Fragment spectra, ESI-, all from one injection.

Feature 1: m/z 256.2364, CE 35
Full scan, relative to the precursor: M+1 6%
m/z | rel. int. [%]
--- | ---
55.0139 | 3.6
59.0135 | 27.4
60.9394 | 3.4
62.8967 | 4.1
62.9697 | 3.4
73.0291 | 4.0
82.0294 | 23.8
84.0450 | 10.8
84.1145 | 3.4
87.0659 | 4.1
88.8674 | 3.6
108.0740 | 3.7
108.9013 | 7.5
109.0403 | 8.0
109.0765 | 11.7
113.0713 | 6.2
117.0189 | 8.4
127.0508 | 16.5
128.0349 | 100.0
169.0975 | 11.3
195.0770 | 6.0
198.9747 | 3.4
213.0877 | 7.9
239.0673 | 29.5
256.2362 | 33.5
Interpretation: Composition C16H31O2-; not identified further. The selected precursor is its M+1 isotope peak. It comes off at 5.9 min.

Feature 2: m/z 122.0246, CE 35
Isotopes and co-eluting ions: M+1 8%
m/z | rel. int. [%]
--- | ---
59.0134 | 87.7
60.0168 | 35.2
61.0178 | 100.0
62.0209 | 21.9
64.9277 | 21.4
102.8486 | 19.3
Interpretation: Ion formula probably C6H4NO2-. This scan alone may not settle the call. It comes off at 5.9 min.

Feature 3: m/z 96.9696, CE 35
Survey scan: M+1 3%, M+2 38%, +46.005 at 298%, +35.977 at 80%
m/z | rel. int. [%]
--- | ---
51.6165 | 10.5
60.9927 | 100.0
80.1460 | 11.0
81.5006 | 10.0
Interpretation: Ion formula probably CH2ClO3-. This scan alone may not settle the call. Confidence 0.88. It comes off at 5.9 min.
Candidates, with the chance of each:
- Carbonic acid, O=C(O)O as [M+Cl]- (0.20)
- chloromethanetriol, OC(O)(O)Cl as [M-H]- (0.09)
- other (0.71)
Peaks:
- 60.9927 CHO3- (HCl lost)

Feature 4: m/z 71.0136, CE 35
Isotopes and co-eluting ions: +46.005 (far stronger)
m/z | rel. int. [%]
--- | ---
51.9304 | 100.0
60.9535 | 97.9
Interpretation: Composition C3H3O2-; not identified further. May be an in-source fragment. Much of the strong signal is not assigned to this ion. It comes off at 5.9 min.

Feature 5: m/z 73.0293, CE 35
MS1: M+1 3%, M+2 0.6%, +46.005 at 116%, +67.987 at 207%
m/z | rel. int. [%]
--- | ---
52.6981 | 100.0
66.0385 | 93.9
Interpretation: Ion formula probably C3H5O2-. May be an in-source fragment. Much of the strong signal is not assigned to this ion. It comes off at 5.9 min.

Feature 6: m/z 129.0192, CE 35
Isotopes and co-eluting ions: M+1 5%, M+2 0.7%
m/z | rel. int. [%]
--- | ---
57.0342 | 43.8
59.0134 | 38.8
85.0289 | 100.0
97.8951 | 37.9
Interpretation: Likely formula C5H6O4 ([M-H]-, ion C5H5O4-). Confidence 0.77. It comes off at 5.9 min.
Candidates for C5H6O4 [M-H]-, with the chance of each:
- Acetylpyruvic acid, CC(=O)CC(=O)C(=O)O (0.25)
- 3-formyl-4-oxobutanoic acid, O=CC(C=O)CC(=O)O (0.06)
- other (0.69)
Peaks:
- 57.0342 C3H5O- (C2O3 lost)
- 59.0134 C2H3O2- (C3H2O2 lost)
- 85.0289 C4H5O2- (CO2 lost)

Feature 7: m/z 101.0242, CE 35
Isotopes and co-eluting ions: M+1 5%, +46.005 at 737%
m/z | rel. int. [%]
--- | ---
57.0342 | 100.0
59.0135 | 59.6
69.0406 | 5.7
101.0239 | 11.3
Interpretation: Ion formula probably C4H5O3-. Confidence 0.67. It comes off at 5.9 min.
Candidates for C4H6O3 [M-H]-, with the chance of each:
- 3-hydroxybut-3-enoic Acid, C=C(O)CC(=O)O (0.09)
- 3-hydroxybut-2-enoic acid, CC(O)=CC(=O)O (0.03)
- other (0.88)
Peaks:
- 57.0342 C3H5O- (CO2 lost)
- 59.0135 C2H3O2- (C2H2O lost)
- 101.0239 C4H5O3- precursor

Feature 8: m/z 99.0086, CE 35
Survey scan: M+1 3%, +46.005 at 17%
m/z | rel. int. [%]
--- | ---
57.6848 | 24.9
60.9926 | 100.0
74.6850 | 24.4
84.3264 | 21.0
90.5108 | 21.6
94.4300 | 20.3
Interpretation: Ion formula probably C4H3O3-. This scan alone may not settle the call. Much of the strong signal is not assigned to this ion. It comes off at 5.9 min.

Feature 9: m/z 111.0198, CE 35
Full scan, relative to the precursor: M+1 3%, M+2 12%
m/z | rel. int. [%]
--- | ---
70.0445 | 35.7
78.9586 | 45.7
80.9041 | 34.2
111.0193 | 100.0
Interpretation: Likely inorganic or metal-containing ion. This scan alone may not settle the call. Confidence 0.78. It comes off at 5.9 min.

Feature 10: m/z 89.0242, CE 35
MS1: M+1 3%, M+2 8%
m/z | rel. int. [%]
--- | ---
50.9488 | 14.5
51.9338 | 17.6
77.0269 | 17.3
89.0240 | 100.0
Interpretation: Composition C3H5O3-; not identified further. May be an in-source fragment. It comes off at 5.9 min.

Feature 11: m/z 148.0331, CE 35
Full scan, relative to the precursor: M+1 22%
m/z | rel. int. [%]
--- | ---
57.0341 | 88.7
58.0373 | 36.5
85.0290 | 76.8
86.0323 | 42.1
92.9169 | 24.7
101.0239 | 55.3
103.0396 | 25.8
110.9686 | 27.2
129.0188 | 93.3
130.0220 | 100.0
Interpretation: Ion formula probably C5H7O5-. The selected precursor is its M+1 isotope peak. Confidence 0.80. It comes off at 6.0 min.

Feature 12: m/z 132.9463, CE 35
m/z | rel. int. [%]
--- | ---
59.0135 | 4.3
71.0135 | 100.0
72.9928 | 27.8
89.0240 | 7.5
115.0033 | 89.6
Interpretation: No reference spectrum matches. No confident formula. The spectrum may be mixed. It comes off at 6.0 min.

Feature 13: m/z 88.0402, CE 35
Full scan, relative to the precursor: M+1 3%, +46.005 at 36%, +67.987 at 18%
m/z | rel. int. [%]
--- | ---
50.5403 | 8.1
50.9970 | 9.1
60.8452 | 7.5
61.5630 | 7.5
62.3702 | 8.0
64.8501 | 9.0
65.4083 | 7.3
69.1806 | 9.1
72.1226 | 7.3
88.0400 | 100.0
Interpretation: Ion formula probably C3H6NO2-. May be an in-source fragment. It comes off at 6.0 min.

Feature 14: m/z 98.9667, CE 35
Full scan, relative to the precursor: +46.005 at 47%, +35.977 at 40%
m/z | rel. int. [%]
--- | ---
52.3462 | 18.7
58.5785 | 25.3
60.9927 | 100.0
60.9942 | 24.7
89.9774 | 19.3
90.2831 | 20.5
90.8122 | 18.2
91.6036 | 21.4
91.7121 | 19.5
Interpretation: Ion formula probably CH2ClO3-. The selected precursor is its M+2 isotope peak. It comes off at 6.0 min.

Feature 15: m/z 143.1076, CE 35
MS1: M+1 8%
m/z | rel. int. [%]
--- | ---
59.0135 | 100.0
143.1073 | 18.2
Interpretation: Likely formula C8H16O2 ([M-H]-, ion C8H15O2-). This scan alone may not settle the call. Confidence 0.73. It comes off at 6.0 min.
Candidates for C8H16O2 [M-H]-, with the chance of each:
- Hexyl acetate, CCCCCCOC(C)=O (0.22)
- other (0.78)
Peaks:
- 59.0135 C2H3O2- (C6H12 lost)
- 143.1073 C8H15O2- precursor

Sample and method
Source: Vibrio cholerae
Mass spectrometer: Thermo Fusion Orbitrap
This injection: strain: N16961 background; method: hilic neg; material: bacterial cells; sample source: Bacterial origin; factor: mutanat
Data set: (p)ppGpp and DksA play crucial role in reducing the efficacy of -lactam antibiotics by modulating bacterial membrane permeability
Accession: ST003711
